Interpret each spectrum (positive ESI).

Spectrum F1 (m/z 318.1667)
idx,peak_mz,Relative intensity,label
1,94.8914,6,
2,120.0971,9,
3,121.9360,4,
4,142.9262,5,
5,159.0764,58,C6H11N2O3+
6,168.2122,8,
7,172.9433,8,
8,187.0714,100,C7H11N2O4+
9,193.1876,13,
10,193.2069,12,
11,193.2308,16,
12,215.1403,7,
13,243.1340,20,C11H19N2O4+
14,249.8258,7,
15,255.1343,16,C12H19N2O4+
16,262.8347,11,
17,270.2205,12,
18,282.1469,12,
19,286.1400,11,C12H20N3O5+
20,289.7372,5,
21,300.1558,69,C13H22N3O5+
Call: Ion formula probably C13H24N3O6+. This scan alone may not settle the call. Confidence 0.50. Retention 242 s.

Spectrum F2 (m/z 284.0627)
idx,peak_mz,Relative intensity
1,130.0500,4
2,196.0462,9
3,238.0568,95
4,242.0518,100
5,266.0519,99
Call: Precursor loses H2O to 266.0519, C2H2O to 242.0518, CH2O2 to 238.0568. No confident formula. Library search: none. Retention 230 s.

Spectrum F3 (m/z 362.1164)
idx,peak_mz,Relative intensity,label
1,94.8967,5,
2,116.0705,21,C5H10NO2+
3,120.1032,7,
4,137.0597,11,C8H9O2+
5,151.0394,7,C8H7O3+
6,169.0496,100,C8H9O4+
7,171.0764,4,C7H11N2O3+
8,183.0653,8,C9H11O4+
9,186.0748,7,C8H12NO4+
10,193.1284,4,
11,193.1492,6,
12,193.2051,7,
13,193.2330,5,
14,219.0787,8,C8H15N2O3S+
15,247.0747,32,C9H15N2O4S+
16,249.0757,5,
17,262.8366,6,
18,270.2320,7,
19,309.0999,4,
20,327.0722,5,
21,340.9614,5,
22,341.0638,15,
23,341.1032,11,
24,343.2992,6,
25,344.1283,17,
26,345.0820,13,
27,345.1219,5,
28,352.9534,7,
Call: Ion formula probably C17H20N3O4S+. Confidence 0.69. Retention 239 s.

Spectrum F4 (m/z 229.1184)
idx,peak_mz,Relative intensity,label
1,116.0705,30,C5H10NO2+
2,118.0862,6,C5H12NO2+
3,183.1128,100,C9H15N2O2+
4,211.1076,22,C10H15N2O3+
Call: Tentatively Pyroglutamylvaline, CC(C)C(NC(=O)C1CCC(=O)N1)C(=O)O or a related isomer (C10H16N2O4, [M+H]+). Class: Carboxylic acids and derivatives. Confidence 0.51. Retention 233 s.
Chance of each structure for C10H16N2O4 [M+H]+: Pyroglutamylvaline, CC(C)C(NC(=O)C1CCC(=O)N1)C(=O)O: 0.31 | 3-(3,6-dioxo-5-propan-2-ylpiperazin-2-yl)propanoic acid, CC(C)C1NC(=O)C(CCC(=O)O)NC1=O: 0.11 | none of these: 0.58

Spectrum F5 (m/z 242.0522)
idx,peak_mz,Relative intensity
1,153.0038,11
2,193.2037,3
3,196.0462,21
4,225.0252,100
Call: Precursor loses NH3 to 225.0252, CH2O2 to 196.0462. No confident formula. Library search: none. Retention 232 s.

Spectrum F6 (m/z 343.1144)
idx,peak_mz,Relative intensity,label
1,132.0442,7,C8H6NO+
2,150.0549,52,C8H8NO2+
3,190.9943,15,
4,308.0767,4,
5,326.0873,100,C14H16NO8+
6,341.0466,10,
Call: Ion formula probably C14H19N2O8+. This scan alone may not settle the call. Confidence 0.60. Retention 222 s.
Chance of each structure for C14H15NO8 [M+NH4]+: Pancratistatin, O=C1NC2C(O)C(O)C(O)C(O)C2c2cc3c(c(O)c21)OCO3: 0.25 | none of these: 0.75

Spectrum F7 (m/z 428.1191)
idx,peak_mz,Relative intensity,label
1,109.0918,5,
2,111.0360,5,
3,120.1625,6,
4,158.0171,5,
5,172.9575,7,
6,177.0549,100,C10H9O3+
7,188.0693,5,C11H10NO2+
8,193.1777,9,
9,193.1971,11,
10,193.2363,13,
11,240.8747,7,
12,262.8468,13,
13,283.9765,8,
14,319.7979,7,
15,341.1017,46,
16,343.3081,14,
17,353.0865,18,C16H17O9+
18,360.9676,6,
19,386.8250,7,
20,409.3644,7,
Call: Ion formula C18H22NO11+; adduct and structure open. This scan alone may not settle the call. Confidence 0.93. Retention 239 s.

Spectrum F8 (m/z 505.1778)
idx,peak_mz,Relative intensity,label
1,133.0860,8,C6H13O3+
2,142.9353,3,
3,143.0141,4,
4,143.0313,4,
5,187.2010,3,
6,193.1781,4,
7,193.1951,8,C14H25+
8,193.2148,6,
9,193.2254,4,
10,197.0670,43,
11,262.7702,3,
12,262.8362,7,
13,270.2290,4,
14,273.0970,26,C12H17O7+
15,291.1076,100,C12H19O8+
16,319.3186,5,
17,319.6530,4,
18,340.9557,4,
19,341.0641,24,
20,341.1191,5,
21,341.1754,4,
22,343.2964,10,
23,348.9432,4,
24,437.1127,4,
25,467.2637,15,
26,474.9456,8,
Call: Ion formula probably C18H33O16+. This scan alone may not settle the call. Confidence 0.66. Retention 213 s.

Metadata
Species: Homo sapiens
MS platform: LTQ Orbitrap
Material: urine
Method: positive ionization, DDA, LTQ Orbitrap
Treatment: blueberry (Vaccinium corymbosum) supplement
Time: 60 min
Project: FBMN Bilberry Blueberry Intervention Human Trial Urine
